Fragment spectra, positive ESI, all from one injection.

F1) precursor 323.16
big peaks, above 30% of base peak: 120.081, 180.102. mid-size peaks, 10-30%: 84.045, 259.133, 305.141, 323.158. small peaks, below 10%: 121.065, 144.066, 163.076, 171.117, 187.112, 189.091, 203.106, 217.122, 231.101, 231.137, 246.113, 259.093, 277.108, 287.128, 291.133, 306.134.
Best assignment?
By mass alone: 144.066 C6H10NO3+, 120.081 C8H10N+, 84.045 C4H6NO+. Retention time: 4.6 min.

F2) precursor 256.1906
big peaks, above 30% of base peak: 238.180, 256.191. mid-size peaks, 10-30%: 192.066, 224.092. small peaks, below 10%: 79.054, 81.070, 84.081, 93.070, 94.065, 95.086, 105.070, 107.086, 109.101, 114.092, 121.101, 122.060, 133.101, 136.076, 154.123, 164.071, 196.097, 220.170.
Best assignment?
By mass alone: 95.086 C7H11+, 93.070 C7H9+, 81.070 C6H9+. Retention time: 4.7 min.

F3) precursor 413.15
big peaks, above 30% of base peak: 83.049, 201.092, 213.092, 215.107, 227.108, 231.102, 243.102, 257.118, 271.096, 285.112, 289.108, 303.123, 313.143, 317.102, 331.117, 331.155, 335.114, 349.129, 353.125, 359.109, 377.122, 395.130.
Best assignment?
Probably not a sample metabolite as such: calcium adduct ion, CaC13H31N3O7S+. Estimated probability 0.58. Retention time: 4.3 min.

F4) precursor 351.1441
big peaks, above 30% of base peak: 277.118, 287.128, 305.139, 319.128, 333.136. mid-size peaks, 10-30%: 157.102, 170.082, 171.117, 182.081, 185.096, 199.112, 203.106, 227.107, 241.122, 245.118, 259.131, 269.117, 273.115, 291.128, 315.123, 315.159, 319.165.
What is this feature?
By mass alone: 171.117 C13H15+, 170.082 C8H12NO3+. Retention time: 4.6 min.

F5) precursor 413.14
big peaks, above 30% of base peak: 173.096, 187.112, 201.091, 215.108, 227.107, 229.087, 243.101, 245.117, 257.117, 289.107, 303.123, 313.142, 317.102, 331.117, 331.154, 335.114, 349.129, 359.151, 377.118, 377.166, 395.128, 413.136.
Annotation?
Probably not a sample metabolite as such: calcium adduct ion, CaC14H31NO8S+. Estimated probability 0.58. Retention time: 4.6 min.

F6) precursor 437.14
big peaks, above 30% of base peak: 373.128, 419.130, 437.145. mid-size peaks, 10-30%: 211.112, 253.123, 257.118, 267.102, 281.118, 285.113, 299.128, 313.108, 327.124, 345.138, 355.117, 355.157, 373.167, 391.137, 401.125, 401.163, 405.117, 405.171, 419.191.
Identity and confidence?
Reads as metal adduct ion. Estimated probability 0.63. Retention time: 4.2 min.

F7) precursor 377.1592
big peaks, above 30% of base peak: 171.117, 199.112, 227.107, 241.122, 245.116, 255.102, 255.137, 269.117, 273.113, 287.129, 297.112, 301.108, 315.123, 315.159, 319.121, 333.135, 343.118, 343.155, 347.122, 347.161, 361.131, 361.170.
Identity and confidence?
By mass alone: 171.117 C13H15+. Retention time: 4.6 min.

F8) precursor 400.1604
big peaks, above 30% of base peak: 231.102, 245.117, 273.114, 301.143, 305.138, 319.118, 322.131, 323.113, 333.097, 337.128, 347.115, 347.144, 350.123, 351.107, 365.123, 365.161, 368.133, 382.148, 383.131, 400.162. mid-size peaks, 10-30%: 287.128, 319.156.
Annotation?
Unassigned. Retention time: 4.4 min.

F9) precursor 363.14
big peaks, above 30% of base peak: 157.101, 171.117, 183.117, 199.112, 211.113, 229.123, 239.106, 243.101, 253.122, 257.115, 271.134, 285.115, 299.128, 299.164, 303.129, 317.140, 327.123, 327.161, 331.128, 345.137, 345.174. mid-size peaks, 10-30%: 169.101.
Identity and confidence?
By mass alone: 171.117 C13H15+, 169.101 C13H13+. Retention time: 4.6 min.

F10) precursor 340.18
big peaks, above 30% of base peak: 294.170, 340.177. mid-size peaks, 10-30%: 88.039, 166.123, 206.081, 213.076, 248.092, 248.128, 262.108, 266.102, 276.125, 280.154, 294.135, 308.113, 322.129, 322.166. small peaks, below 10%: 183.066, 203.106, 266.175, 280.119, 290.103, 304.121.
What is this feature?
Probably not a sample metabolite as such: calcium adduct ion, CaC16H30NO4+. Estimated probability 0.52. Retention time: 4.2 min.

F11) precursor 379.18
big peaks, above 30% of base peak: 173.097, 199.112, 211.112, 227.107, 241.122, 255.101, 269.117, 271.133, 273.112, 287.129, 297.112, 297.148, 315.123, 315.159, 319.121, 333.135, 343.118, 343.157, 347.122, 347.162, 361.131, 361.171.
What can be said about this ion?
Probably not a sample metabolite as such: calcium adduct ion, CaC16H34NO4Cl+. Estimated probability 0.53. Retention time: 4.5 min.

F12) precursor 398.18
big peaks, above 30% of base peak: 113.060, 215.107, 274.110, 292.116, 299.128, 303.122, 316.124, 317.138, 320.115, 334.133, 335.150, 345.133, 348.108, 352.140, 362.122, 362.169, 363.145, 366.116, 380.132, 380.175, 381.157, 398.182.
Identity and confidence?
By mass alone: 113.060 C6H9O2+. Retention time: 4.6 min.

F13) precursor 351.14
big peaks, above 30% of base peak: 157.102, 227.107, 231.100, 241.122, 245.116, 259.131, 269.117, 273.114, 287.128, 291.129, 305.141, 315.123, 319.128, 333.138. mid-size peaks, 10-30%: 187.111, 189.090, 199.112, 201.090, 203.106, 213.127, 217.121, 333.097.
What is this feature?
Not annotated. Retention time: 4.3 min.

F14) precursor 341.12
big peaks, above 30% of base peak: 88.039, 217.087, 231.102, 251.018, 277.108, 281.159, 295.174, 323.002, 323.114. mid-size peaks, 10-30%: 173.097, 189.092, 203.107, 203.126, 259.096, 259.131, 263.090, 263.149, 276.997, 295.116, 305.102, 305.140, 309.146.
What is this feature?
By mass alone: 88.039 C3H6NO2+. Retention time: 4.4 min.

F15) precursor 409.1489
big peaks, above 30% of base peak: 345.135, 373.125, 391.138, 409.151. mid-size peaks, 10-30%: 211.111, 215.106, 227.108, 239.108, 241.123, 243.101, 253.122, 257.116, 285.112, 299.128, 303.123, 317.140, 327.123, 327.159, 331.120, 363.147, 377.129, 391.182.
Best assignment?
No confident match or formula. Retention time: 4.6 min.

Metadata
Source given for the study: environmental samples
Instrument: Q Exactive
Method: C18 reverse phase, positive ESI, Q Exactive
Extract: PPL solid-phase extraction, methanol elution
Material: seawater dissolved organic matter
Study: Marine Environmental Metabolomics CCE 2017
